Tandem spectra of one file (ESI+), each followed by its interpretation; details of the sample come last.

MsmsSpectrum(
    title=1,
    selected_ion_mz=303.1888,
    data=[(84.0444, 199, "C4H6NO+"), (85.0396, 191, "C3H5N2O+"), (101.0721, 252, "C4H9N2O+"), (113.0614, 638, "C6H9O2+ (C8H18N2O3 lost)"), (130.0487, 524, "C5H8NO3+ (C9H19NO2 lost)"), (131.0551, 195), (139.1124, 183, "C9H15O+ (C5H12N2O4 lost)"), (147.0757, 406, "C5H11N2O3+ (C9H16O2 lost)"), (162.0218, 187), (209.1171, 288, "C12H17O3+ (C2H10N2O2 lost)"), (221.1393, 175, "C10H21O5+ (C4H6N2 lost)"), (231.1381, 195), (267.1569, 999), (268.1519, 695, "C14H22NO4+ (H2O + NH3 lost)"), (285.1797, 894, "C14H25N2O4+ (H2O lost)"), (286.1773, 195), (289.0958, 191), (303.1892, 869, "C14H27N2O5+ (precursor)")]
)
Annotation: Likely formula C14H26N2O5 ([M+H]+, ion C14H27N2O5+). This scan alone may not settle the call. RT 3.2 min.

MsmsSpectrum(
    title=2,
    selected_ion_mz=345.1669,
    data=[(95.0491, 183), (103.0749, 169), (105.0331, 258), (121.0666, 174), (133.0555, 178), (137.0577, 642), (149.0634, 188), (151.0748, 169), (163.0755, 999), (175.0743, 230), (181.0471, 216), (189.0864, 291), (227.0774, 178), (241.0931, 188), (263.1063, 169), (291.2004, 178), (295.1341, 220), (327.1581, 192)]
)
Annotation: Ion formula probably C20H25O5+. Some main peaks are unassigned, so the spectrum may be mixed. RT 3.3 min.

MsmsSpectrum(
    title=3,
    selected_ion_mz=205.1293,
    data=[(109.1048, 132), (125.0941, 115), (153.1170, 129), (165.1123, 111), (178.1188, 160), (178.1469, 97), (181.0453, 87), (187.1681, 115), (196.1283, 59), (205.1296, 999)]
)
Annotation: Ion formula probably C10H18N2NaO+. This scan alone may not settle the call. RT 3.3 min.

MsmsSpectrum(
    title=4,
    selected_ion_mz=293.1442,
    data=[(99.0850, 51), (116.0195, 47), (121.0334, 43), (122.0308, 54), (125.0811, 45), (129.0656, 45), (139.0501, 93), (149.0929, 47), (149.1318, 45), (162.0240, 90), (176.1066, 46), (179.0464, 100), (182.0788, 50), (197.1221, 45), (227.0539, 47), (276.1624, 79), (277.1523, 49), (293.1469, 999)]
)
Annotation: Ion formula probably C13H22N2NaO4+. This ion alone may not settle the call. RT 3.1 min.

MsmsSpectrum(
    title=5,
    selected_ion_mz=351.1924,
    data=[(95.0853, 289, "C7H11+"), (116.0159, 177), (137.1245, 75), (144.0107, 113), (155.1425, 215), (162.0216, 825), (173.1532, 85), (177.0319, 133), (179.0470, 426), (187.1125, 147, "C13H15O+ (C6H8N6 lost)"), (205.1292, 134), (230.1532, 74, "C15H20NO+ (C4H3N5 lost)"), (316.1608, 265), (333.1850, 433, "C19H21N6+ (H2O lost)"), (334.1680, 765, "C19H20N5O+ (NH3 lost)"), (335.1698, 158), (336.1707, 108), (351.1953, 999, "C19H23N6O+ (precursor)")]
)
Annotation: Ion formula probably C19H23N6O+. This spectrum alone may not be enough to confirm it. RT 3.1 min.

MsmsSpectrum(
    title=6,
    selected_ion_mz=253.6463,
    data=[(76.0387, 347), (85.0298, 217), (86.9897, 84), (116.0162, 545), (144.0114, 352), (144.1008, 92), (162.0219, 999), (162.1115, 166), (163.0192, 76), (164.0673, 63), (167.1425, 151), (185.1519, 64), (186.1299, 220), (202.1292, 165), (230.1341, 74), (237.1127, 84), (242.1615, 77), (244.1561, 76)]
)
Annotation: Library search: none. No formula scored well. RT 3.1 min.

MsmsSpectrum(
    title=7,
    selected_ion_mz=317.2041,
    data=[(97.0653, 203, "C6H9O+"), (102.0564, 215, "C4H8NO2+"), (107.0488, 712, "C7H7O+"), (108.0480, 251), (109.1006, 443, "C8H13+"), (116.0085, 197), (130.0484, 610, "C5H8NO3+ (C10H21NO2 lost)"), (132.0987, 203), (134.0630, 203), (147.0772, 700, "C5H11N2O3+ (C10H18O2 lost)"), (161.0914, 221, "C6H13N2O3+ (C9H16O2 lost)"), (179.0422, 257), (179.1077, 209), (187.1077, 311, "C8H15N2O3+ (C7H14O2 lost)"), (299.1958, 999, "C15H27N2O4+ (H2O lost)"), (300.1974, 335), (301.2023, 251), (317.2054, 634, "C15H29N2O5+ (precursor)")]
)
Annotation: Ion formula probably C15H29N2O5+. This scan alone may not settle the call. RT 3.2 min.

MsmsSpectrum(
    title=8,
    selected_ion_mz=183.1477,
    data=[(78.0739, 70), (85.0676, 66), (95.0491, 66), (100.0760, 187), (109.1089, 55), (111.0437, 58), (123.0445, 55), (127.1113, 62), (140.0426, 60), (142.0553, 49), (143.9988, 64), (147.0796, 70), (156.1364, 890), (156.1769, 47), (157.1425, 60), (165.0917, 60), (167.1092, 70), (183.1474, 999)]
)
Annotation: Ion formula C10H19N2O+; adduct and structure open. This scan alone may not settle the call. RT 3.3 min.

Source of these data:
Organism: Homo sapiens
MS platform: maXis
This injection: material: skin swab, armpit; time: Week 3; method: reverse phase C18, positive ESI, Maxis Impact II; clinical group: healthy
Dataset: Lululemon clothes study
Repository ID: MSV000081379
